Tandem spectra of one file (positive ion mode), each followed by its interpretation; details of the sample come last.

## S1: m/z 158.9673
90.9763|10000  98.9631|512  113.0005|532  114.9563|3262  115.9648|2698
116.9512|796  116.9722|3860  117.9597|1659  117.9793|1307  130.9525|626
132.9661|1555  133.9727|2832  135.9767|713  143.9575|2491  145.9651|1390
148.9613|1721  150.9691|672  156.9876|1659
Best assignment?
Reads as inorganic or metal-containing ion. Confidence 0.80. RT 1101 s.

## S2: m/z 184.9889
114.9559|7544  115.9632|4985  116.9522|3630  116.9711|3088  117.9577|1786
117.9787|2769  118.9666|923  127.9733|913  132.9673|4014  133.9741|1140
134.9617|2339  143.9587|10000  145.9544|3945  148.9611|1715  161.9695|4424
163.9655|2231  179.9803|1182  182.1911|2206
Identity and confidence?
Reads as inorganic or metal-containing ion. Confidence 0.80. RT 1103 s.

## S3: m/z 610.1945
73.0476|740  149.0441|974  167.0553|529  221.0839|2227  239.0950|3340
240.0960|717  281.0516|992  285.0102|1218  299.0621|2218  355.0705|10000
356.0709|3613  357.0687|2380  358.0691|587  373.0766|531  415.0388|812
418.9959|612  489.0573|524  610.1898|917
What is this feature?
Reads as siloxane background ion. Confidence 0.95. RT 1107 s.

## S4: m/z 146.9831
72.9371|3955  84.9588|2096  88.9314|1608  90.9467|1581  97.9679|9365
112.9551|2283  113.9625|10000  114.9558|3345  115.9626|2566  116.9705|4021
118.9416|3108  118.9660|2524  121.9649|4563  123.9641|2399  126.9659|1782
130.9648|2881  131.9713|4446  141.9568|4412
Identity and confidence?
Reads as inorganic or metal-containing ion. Confidence 0.80. RT 1194 s.

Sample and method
Instrument: Maxis II HD Bruker q-TOF
Sample metadata: run type: blank; method: filtering window 10 Da
Title: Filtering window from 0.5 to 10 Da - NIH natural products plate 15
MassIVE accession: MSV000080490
